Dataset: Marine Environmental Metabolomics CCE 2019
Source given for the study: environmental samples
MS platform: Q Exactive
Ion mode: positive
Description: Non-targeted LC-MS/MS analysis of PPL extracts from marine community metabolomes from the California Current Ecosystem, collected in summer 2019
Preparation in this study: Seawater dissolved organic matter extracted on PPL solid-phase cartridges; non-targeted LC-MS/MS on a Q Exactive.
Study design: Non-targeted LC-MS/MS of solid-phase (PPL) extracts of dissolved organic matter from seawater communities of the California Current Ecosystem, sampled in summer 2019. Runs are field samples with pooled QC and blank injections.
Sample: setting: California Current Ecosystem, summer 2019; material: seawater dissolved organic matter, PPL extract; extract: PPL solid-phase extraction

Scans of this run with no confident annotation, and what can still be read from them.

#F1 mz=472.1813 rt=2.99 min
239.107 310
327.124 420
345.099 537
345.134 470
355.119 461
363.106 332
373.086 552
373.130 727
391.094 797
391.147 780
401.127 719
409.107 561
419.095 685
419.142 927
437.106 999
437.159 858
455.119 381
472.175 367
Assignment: Composition C21H30NO11+; not identified further.

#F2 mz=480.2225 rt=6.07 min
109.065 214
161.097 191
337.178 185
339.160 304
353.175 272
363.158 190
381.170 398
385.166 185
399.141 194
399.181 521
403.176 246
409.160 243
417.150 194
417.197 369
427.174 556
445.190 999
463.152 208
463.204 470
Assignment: C24H34NO9+; most likely C24H30O9 as [M+NH4]+. No structure assigned. Confidence 0.78.
Peaks: m/z 403.176 C22H27O7+ loss of C2H7NO2; m/z 399.181 C23H27O6+ loss of CH7NO3; m/z 385.166 C22H25O6+ loss of C2H9NO3; m/z 381.170 C23H25O5+ loss of CH9NO4; m/z 353.175 C22H25O4+ loss of C2H9NO5; m/z 339.160 C21H23O4+ loss of C3H11NO5; m/z 161.097 C11H13O+; m/z 109.065 C7H9O+

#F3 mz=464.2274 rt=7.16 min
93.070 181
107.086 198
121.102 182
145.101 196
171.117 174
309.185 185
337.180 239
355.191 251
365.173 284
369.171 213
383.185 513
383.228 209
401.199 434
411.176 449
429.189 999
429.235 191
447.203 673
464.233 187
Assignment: C24H34NO8+; most likely C24H30O8 as [M+NH4]+. No structure assigned. Confidence 0.76.
Peaks: m/z 464.233 precursor; m/z 447.203 C24H31O8+ loss of NH3; m/z 383.185 C23H27O5+ loss of CH7NO3; m/z 369.171 C22H25O5+ loss of C2H9NO3; m/z 355.191 C22H27O4+ loss of C2H7NO4; m/z 337.180 C22H25O3+ loss of C2H9NO5; m/z 309.185 C21H25O2+ loss of C3H9NO6; m/z 171.117 C13H15+; m/z 145.101 C11H13+; m/z 121.102 C9H13+; m/z 107.086 C8H11+; m/z 93.070 C7H9+

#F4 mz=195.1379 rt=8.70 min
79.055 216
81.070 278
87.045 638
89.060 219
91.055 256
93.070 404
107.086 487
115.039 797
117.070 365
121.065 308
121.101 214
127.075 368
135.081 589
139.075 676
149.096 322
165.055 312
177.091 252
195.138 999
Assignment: Composition C12H19O2+; not identified further. Confidence 1.00.
Peaks: m/z 195.138 precursor; m/z 149.096 C10H13O+ loss of C2H6O; m/z 139.075 C8H11O2+ loss of C4H8; m/z 135.081 C9H11O+ loss of C3H8O; m/z 127.075 C7H11O2+ loss of C5H8; m/z 121.101 C9H13+ loss of C3H6O2; m/z 121.065 C8H9O+ loss of C4H10O; m/z 117.070 C9H9+ loss of C3H10O2; m/z 107.086 C8H11+ loss of C4H8O2; m/z 93.070 C7H9+ loss of C5H10O2; m/z 91.055 C7H7+ loss of C5H12O2; m/z 87.045 C4H7O2+ loss of C8H12; m/z 81.070 C6H9+ loss of C6H10O2; m/z 79.055 C6H7+ loss of C6H12O2

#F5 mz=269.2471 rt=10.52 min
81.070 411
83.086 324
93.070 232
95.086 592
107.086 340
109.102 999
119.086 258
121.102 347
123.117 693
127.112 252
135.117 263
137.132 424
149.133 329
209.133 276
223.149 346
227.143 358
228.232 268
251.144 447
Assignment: C17H33O2+; most likely C17H32O2 as [M+H]+. No structure assigned. Confidence 0.88.
Peaks: m/z 137.132 C10H17+ loss of C7H16O2; m/z 135.117 C10H15+ loss of C7H18O2; m/z 127.112 C8H15O+ loss of C9H18O; m/z 123.117 C9H15+ loss of C8H18O2; m/z 121.102 C9H13+ loss of C8H20O2; m/z 119.086 C9H11+ loss of C8H22O2; m/z 109.102 C8H13+ loss of C9H20O2; m/z 107.086 C8H11+ loss of C9H22O2; m/z 95.086 C7H11+ loss of C10H22O2; m/z 93.070 C7H9+ loss of C10H24O2; m/z 83.086 C6H11+ loss of C11H22O2; m/z 81.070 C6H9+ loss of C11H24O2

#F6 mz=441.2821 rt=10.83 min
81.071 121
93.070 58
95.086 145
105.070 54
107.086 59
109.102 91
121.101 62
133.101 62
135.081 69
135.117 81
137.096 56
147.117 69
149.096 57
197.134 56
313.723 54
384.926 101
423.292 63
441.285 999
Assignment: C22H42NaO7+; most likely C22H42O7 as [M+Na]+. No structure assigned. Another ion of the same compound would help confirm this. Confidence 0.76.
Peaks: m/z 441.285 precursor; m/z 197.134 C15H17+; m/z 149.096 C10H13O+; m/z 147.117 C11H15+; m/z 137.096 C9H13O+; m/z 135.117 C10H15+; m/z 135.081 C9H11O+; m/z 133.101 C10H13+; m/z 121.101 C9H13+; m/z 109.102 C8H13+; m/z 107.086 C8H11+; m/z 105.070 C8H9+; m/z 95.086 C7H11+; m/z 93.070 C7H9+; m/z 81.071 C6H9+

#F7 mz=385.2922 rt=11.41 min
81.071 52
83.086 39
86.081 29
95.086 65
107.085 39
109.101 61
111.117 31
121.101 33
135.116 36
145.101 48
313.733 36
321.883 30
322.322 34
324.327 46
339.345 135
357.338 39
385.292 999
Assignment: Composition C20H42NaO5+; not identified further. Likely class: Organooxygen compounds. Another ion of the same compound would help confirm this. Confidence 0.98.
Peaks: m/z 385.292 precursor; m/z 145.101 C11H13+; m/z 135.116 C10H15+; m/z 121.101 C9H13+; m/z 111.117 C8H15+; m/z 109.101 C8H13+; m/z 107.085 C8H11+; m/z 95.086 C7H11+; m/z 83.086 C6H11+; m/z 81.071 C6H9+
